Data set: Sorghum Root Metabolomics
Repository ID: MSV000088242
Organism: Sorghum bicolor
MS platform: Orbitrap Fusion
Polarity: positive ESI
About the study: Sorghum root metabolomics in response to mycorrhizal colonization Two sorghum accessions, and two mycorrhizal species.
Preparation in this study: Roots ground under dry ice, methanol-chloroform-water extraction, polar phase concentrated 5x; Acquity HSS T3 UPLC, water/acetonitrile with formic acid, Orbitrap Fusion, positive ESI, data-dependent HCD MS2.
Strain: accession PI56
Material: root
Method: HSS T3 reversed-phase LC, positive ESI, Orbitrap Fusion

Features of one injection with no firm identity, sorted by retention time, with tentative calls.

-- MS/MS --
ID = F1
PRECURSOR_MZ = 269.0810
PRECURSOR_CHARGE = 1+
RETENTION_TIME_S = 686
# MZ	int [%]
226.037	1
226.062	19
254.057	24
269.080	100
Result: Tentatively Tectochrysin, COc1cc(O)c2c(=O)cc(-c3ccccc3)oc2c1 or a related isomer (C16H12O4, [M+H]+). Confidence 0.52.
Peak assignments: 269.080 = precursor; 254.057 = C15H10O4+•; 226.062 = C14H10O3+•
Ranked candidates: Tectochrysin, COc1cc(O)c2c(=O)cc(-c3ccccc3)oc2c1 as [M+H]+, p=27%; 8-Hydroxy-1-methoxy-3-methylanthraquinone, COc1cc(C)cc2c1C(=O)c1c(O)cccc1C2=O as [M+H]+, p=4%; isosakuranetin, COc1ccc(C2CC(=O)c3c(O)cc(O)cc3O2)cc1 as [M+H-H2O]+, p=3%; other, p=66%

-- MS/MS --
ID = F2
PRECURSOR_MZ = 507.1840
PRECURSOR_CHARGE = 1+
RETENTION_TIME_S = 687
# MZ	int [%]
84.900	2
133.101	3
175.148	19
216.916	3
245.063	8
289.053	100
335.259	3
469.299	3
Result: Best ion formula, uncertain: C23H32NaO11+.

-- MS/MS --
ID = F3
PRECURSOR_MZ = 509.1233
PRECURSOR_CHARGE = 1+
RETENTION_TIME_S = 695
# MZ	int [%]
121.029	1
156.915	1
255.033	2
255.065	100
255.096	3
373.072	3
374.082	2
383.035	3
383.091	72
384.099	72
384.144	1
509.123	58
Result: Best ion formula, uncertain: C30H21O8+. Another ion of the same compound would help confirm this.

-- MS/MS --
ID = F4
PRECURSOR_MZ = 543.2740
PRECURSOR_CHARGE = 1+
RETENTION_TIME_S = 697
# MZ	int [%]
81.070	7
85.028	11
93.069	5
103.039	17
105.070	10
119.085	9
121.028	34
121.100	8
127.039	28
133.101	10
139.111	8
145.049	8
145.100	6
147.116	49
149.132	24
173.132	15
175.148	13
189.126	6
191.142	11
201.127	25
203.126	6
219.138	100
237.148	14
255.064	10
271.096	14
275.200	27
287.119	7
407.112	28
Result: Candidate ion formulas, none certain: C34H39O6+ 0.74. Under C34H39O6+: fragments: 275.200 C18H27O2+, 271.096 C16H15O4+, 255.064 C15H11O4+, 237.148 C14H21O3+, 219.138 C14H19O2+, 203.126 C10H19O4+, 201.127 C14H17O+, 191.142 C13H19O+, 189.126 C13H17O+, 175.148 C13H19+, 173.132 C13H17+, 149.132 C11H17+, 147.116 C11H15+, 145.100 C11H13+, 145.049 C6H9O4+, 139.111 C9H15O+, 133.101 C10H13+, 127.039 C6H7O3+, 121.100 C9H13+, 121.028 C7H5O2+, 119.085 C9H11+, 105.070 C8H9+, 103.039 C4H7O3+, 93.069 C7H9+, 85.028 C4H5O2+, 81.070 C6H9+.

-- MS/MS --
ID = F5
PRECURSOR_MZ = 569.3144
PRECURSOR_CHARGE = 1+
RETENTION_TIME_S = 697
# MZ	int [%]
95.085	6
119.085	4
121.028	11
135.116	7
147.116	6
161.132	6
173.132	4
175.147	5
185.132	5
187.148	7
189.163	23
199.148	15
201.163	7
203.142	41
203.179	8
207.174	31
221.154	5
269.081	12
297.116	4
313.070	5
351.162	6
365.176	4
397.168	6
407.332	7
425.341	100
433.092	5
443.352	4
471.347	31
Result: Likely formula C30H48O8S ([M+H]+, ion C30H49O8S+).

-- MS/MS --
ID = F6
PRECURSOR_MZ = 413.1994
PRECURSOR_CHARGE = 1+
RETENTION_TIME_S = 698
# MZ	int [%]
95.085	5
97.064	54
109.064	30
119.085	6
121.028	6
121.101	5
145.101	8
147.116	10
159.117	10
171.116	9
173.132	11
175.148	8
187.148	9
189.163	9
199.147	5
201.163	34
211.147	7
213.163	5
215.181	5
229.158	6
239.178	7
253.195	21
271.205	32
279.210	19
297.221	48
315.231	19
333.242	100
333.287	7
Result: Likely formula C21H32O6S ([M+H]+, ion C21H33O6S+). Class: Steroids and steroid derivatives. Confidence 0.99.
Peak assignments: 315.231 = C21H31O2+; 271.205 = C19H27O+; 253.195 = C19H25+; 239.178 = C18H23+; 229.158 = C16H21O+; 213.163 = C16H21+; 211.147 = C16H19+; 201.163 = C15H21+; 199.147 = C15H19+; 189.163 = C14H21+; 187.148 = C14H19+; 175.148 = C13H19+; 173.132 = C13H17+; 171.116 = C13H15+; 159.117 = C12H15+; 147.116 = C11H15+; 145.101 = C11H13+; 121.101 = C9H13+; 121.028 = C7H5O2+; 119.085 = C9H11+; 109.064 = C7H9O+; 97.064 = C6H9O+; 95.085 = C7H11+

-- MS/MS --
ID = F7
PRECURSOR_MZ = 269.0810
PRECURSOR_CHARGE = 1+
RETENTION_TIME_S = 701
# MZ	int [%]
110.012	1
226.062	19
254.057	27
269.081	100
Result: Likely formula C16H12O4 ([M+H]+, ion C16H13O4+). Confidence 0.87.
Peak assignments: 269.081 = precursor; 254.057 = C15H10O4+•; 226.062 = C14H10O3+•
Ranked candidates for C16H12O4 [M+H]+: Tectochrysin, COc1cc(O)c2c(=O)cc(-c3ccccc3)oc2c1, p=27%; other, p=73%

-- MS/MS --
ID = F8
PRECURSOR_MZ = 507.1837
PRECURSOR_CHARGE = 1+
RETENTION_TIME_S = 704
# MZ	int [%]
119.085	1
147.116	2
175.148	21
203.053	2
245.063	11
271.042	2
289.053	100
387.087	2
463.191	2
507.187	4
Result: Best ion formula, uncertain: C23H32NaO11+. Confidence 0.75.
Peak assignments: 507.187 = precursor; 289.053 = C9H14NaO9+; 245.063 = C8H14NaO7+; 175.148 = C13H19+

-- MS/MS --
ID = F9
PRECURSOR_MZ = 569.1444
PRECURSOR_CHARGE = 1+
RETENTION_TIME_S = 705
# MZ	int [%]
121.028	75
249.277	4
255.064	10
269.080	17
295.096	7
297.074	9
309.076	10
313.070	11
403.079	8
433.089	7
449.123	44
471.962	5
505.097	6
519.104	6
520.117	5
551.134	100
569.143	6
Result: Best ion formula, uncertain: C32H25O10+.

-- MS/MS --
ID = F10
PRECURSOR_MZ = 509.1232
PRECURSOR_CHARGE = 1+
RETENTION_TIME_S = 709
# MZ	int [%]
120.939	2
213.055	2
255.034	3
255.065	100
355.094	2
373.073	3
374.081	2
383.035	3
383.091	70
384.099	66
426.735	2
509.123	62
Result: Best ion formula, uncertain: C30H21O8+. Another ion of the same compound would help confirm this.

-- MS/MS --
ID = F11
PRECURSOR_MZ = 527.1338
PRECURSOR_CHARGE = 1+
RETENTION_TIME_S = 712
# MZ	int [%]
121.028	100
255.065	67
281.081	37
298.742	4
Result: Best ion formula, uncertain: C30H23O9+. Confidence 0.74.
Peak assignments: 281.081 = C17H13O4+; 255.065 = C15H11O4+; 121.028 = C7H5O2+

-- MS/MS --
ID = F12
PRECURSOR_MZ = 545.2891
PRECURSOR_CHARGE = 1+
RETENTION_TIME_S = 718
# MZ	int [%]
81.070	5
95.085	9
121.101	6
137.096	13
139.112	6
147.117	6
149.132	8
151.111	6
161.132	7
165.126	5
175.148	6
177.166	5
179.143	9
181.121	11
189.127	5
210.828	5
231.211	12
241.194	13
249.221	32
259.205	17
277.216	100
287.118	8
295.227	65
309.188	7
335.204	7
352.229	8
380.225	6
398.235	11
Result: Best ion formula, uncertain: C26H45N2O8S+. Confidence 0.56.
Peak assignments: 398.235 = C21H36NO4S+; 380.225 = C17H34NO8+; 352.229 = C20H34NO2S+; 335.204 = C16H31O7+; 309.188 = C18H29O2S+; 277.216 = C18H29O2+; 259.205 = C18H27O+; 249.221 = C17H29O+; 241.194 = C18H25+; 231.211 = C17H27+; 189.127 = C13H17O+; 181.121 = C11H17O2+; 179.143 = C12H19O+; 175.148 = C13H19+; 165.126 = C11H17O+; 161.132 = C12H17+; 151.111 = C10H15O+; 149.132 = C11H17+; 147.117 = C11H15+; 139.112 = C9H15O+; 137.096 = C9H13O+; 121.101 = C9H13+; 95.085 = C7H11+; 81.070 = C6H9+

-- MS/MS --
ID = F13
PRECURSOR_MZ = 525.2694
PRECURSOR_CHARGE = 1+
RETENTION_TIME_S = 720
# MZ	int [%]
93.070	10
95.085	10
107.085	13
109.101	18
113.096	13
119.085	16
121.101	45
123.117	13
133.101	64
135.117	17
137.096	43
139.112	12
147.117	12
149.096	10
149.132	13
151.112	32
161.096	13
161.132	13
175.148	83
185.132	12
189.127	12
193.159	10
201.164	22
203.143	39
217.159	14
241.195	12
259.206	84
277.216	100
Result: Ion formula C27H41O10+; adduct and structure open. Confidence 0.92.
Peak assignments: 241.195 = C18H25+; 217.159 = C15H21O+; 203.143 = C14H19O+; 201.164 = C15H21+; 193.159 = C13H21O+; 189.127 = C13H17O+; 185.132 = C14H17+; 175.148 = C13H19+; 161.132 = C12H17+; 161.096 = C11H13O+; 151.112 = C10H15O+; 149.132 = C11H17+; 149.096 = C10H13O+; 147.117 = C11H15+; 139.112 = C9H15O+; 137.096 = C9H13O+; 135.117 = C10H15+; 133.101 = C10H13+; 123.117 = C9H15+; 121.101 = C9H13+; 119.085 = C9H11+; 113.096 = C7H13O+; 109.101 = C8H13+; 107.085 = C8H11+; 95.085 = C7H11+; 93.070 = C7H9+

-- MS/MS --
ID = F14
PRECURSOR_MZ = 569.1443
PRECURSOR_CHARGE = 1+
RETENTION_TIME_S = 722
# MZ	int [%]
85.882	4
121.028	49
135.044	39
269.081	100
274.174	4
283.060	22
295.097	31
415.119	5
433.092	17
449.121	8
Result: Best ion formula, uncertain: C32H25O10+. Confidence 0.73.
Peak assignments: 449.121 = C25H21O8+; 269.081 = C16H13O4+; 135.044 = C8H7O2+; 121.028 = C7H5O2+

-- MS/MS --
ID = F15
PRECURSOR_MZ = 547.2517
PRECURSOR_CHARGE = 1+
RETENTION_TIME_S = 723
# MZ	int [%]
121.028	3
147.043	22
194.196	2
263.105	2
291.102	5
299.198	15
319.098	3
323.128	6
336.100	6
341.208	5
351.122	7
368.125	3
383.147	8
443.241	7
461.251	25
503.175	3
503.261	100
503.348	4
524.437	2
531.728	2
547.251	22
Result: Likely formula C27H40O10 ([M+Na]+, ion C27H40NaO10+).

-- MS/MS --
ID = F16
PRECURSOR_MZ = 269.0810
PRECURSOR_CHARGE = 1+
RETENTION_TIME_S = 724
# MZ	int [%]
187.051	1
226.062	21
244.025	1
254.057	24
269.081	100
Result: Likely formula C16H12O4 ([M+H]+, ion C16H13O4+). Class: Flavonoids. Confidence 0.90.
Peak assignments: 269.081 = precursor; 254.057 = C15H10O4+•; 226.062 = C14H10O3+•
Ranked candidates for C16H12O4 [M+H]+: 4'-Hydroxy-3'-Methoxyflavone, COc1cc(-c2cc(=O)c3ccccc3o2)ccc1O, p=6%; Trigraecum, COc1cc2c(=O)cc(-c3ccccc3)oc2cc1O, p=4%; 5-Hydroxy-4'-methoxyflavone, COc1ccc(-c2cc(=O)c3c(O)cccc3o2)cc1, p=3%; other, p=87%

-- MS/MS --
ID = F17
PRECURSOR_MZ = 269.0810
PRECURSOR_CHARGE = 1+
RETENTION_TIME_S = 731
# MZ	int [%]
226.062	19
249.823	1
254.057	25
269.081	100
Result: Likely formula C16H12O4 ([M+H]+, ion C16H13O4+). Confidence 0.90.
Peak assignments: 269.081 = precursor; 254.057 = C15H10O4+•; 226.062 = C14H10O3+•
Ranked candidates: Tectochrysin, COc1cc(O)c2c(=O)cc(-c3ccccc3)oc2c1 as [M+H]+, p=14%; isosakuranetin, COc1ccc(C2CC(=O)c3c(O)cc(O)cc3O2)cc1 as [M+H-H2O]+, p=3%; other, p=83%

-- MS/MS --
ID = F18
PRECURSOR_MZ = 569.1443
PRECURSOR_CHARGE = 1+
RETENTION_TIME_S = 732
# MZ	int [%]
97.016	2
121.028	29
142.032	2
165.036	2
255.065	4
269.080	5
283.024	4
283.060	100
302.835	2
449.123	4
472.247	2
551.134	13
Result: Likely formula C32H24O10 ([M+H]+, ion C32H25O10+).

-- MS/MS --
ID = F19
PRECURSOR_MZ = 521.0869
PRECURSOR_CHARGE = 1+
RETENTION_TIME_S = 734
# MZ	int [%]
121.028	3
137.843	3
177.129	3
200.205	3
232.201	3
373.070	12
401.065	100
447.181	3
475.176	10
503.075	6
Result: Best ion formula, uncertain: C30H17O9+. Confidence 0.74.
Peak assignments: 401.065 = C23H13O7+; 373.070 = C22H13O6+
